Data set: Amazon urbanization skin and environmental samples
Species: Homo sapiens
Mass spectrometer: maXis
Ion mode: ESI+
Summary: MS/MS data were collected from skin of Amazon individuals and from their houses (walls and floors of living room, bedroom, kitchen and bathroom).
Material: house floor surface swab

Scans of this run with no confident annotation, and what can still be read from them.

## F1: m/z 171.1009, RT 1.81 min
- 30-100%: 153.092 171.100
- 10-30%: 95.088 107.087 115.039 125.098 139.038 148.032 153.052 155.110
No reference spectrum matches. Candidate ion formulas, none certain: C9H15O3+ (30% of fragment height). If C9H15O3+: main product ions: 153.092 C9H13O2+, 115.039 C5H7O3+, 107.087 C8H11+. Neutral losses: C4H8 to 115.039.

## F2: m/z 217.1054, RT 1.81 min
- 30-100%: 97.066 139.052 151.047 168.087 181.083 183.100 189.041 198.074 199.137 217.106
Tentative composition C10H17O5+. This spectrum alone may not be enough to confirm it. Some main peaks are unassigned, so the spectrum may be mixed.

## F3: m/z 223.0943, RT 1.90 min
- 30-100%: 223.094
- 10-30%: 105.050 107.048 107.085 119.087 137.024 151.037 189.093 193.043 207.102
Tentative composition C10H16NaO4+.

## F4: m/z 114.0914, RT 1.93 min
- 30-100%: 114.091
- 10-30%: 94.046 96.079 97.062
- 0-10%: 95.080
Composition C6H12NO+; not identified further.

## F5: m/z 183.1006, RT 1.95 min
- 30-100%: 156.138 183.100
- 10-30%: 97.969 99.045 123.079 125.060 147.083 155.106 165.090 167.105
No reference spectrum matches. Formula: undetermined. Neutral losses: H2O to 165.090, CO to 155.106, C2H4O2 to 123.079. Fragments with one fitting formula: 125.060 C7H9O2+, 99.045 C5H7O2+.

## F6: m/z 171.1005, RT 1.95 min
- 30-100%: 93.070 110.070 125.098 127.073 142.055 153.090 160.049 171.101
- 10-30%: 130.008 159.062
Tentative composition C9H15O3+. A better scan would help confirm this.

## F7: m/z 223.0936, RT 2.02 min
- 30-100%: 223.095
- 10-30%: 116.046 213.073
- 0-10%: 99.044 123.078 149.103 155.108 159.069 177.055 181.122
Tentative composition C10H16NaO4+. A better scan would help confirm this.

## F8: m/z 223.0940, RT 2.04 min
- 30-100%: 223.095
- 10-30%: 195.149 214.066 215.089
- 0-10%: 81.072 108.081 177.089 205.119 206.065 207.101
Tentative composition C10H16NaO4+. A better scan would help confirm this.

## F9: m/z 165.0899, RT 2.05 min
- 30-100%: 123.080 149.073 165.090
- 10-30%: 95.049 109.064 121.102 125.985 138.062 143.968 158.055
Tentative composition C10H13O2+. A better scan would help confirm this.

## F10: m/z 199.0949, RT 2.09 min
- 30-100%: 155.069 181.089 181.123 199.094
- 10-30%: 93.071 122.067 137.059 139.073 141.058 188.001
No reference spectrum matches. Formula: undetermined. Neutral losses: C2H4O2 to 139.073.

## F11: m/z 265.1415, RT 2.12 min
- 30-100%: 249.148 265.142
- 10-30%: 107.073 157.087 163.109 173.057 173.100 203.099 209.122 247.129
Tentative composition C15H21O4+. This spectrum alone may not be enough to confirm it. Some main peaks are unassigned, so the spectrum may be mixed.

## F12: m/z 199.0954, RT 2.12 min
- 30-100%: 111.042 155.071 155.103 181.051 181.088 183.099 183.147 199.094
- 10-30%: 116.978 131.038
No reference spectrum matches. Formula: undetermined.

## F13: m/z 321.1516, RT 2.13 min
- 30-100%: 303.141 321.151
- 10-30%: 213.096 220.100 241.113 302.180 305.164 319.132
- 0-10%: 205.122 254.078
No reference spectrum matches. Formula: undetermined. Neutral losses: H2O to 303.141.

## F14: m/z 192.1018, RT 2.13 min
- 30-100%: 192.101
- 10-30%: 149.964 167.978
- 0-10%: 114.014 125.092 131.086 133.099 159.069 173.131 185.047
Tentative composition C11H14NO2+.

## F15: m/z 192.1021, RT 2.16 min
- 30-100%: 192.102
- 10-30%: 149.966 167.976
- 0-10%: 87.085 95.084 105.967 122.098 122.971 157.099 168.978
Tentative composition C11H14NO2+.

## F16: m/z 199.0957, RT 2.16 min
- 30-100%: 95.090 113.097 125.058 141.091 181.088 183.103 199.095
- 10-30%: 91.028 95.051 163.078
Tentative composition C10H15O4+. Some main peaks are unassigned, so the spectrum may be mixed.

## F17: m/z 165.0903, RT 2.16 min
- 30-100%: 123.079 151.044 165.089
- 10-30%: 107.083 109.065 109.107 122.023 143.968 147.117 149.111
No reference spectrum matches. Formula: undetermined. Neutral losses: C2H2O to 123.079.

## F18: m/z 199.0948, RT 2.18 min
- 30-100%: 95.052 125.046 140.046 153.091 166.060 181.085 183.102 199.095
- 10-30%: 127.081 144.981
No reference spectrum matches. Formula: undetermined. Neutral losses: H2O to 181.085.

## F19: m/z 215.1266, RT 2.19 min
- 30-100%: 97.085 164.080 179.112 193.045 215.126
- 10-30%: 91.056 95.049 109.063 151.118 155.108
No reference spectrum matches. Formula: undetermined.

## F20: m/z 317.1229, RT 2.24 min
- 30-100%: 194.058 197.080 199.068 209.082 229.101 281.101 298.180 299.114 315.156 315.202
Tentative composition C14H21O8+. Some main peaks are unassigned, so the spectrum may be mixed.

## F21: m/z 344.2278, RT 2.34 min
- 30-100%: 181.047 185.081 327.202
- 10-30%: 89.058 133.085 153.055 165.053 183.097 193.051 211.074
Tentative composition C14H34NO8+. This spectrum alone may not be enough to confirm it. Some main peaks are unassigned, so the spectrum may be mixed.

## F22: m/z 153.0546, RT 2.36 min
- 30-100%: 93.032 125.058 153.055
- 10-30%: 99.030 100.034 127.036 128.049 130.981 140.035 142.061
C8H9O3+; most likely C8H8O3 as [M+H]+. No structure assigned. Some main peaks are unassigned, so the spectrum may be mixed.

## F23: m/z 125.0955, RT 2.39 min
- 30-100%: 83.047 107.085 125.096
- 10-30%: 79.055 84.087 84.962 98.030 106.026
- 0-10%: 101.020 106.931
Tentative composition C8H13O+.

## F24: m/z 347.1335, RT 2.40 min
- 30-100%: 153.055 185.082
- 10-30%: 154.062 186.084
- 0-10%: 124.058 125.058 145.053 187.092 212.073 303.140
C15H23O9+; most likely C15H22O9 as [M+H]+. No structure assigned.
Peak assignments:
  185.082 = C9H13O4+ loss of C6H10O5
  154.062 = C8H10O3+•
  153.055 = C8H9O3+ loss of C7H14O6

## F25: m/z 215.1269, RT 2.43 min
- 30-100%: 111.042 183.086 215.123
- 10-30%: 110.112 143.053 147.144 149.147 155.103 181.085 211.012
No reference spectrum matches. Formula: undetermined.

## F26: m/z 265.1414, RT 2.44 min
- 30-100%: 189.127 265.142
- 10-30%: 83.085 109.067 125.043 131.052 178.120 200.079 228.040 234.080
Tentative composition C15H21O4+. A better scan would help confirm this. Some main peaks are unassigned, so the spectrum may be mixed.

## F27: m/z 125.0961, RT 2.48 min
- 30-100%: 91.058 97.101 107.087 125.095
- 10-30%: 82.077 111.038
C8H13O+; most likely C8H12O as [M+H]+. No structure assigned.

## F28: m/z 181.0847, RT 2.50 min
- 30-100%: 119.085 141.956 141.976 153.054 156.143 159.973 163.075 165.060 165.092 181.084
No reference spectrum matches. Candidate ion formulas, none certain: C10H13O3+ (30% of fragment height). If right, neutral C10H12O3, [M+H]+. If C10H13O3+: peaks explained: 163.075 C10H11O2+, 153.054 C8H9O3+, 119.085 C9H11+. Neutral losses: H2O to 163.075, C2H4 to 153.054.

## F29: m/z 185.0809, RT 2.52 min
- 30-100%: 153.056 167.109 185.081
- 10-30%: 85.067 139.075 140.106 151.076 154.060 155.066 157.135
Composition C9H13O4+; not identified further.

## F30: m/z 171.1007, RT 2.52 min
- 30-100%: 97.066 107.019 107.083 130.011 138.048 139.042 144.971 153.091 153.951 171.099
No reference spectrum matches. Formula: undetermined. Neutral losses: H2O to 153.091. Fragments with one fitting formula: 97.066 C6H9O+.

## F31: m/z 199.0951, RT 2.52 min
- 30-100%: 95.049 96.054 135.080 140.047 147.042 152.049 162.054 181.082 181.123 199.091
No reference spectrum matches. Formula: undetermined.

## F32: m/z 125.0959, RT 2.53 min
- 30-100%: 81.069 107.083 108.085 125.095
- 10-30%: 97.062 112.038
C8H13O+; most likely C8H12O as [M+H]+. No structure assigned.

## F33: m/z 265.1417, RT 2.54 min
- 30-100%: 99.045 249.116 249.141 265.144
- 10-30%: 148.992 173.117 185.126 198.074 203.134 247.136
Tentative composition C15H21O4+. A better scan would help confirm this. Some main peaks are unassigned, so the spectrum may be mixed.

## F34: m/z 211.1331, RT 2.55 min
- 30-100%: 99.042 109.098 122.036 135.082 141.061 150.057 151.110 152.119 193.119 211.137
C12H19O3+; most likely C12H18O3 as [M+H]+. No structure assigned. Some main peaks are unassigned, so the spectrum may be mixed.
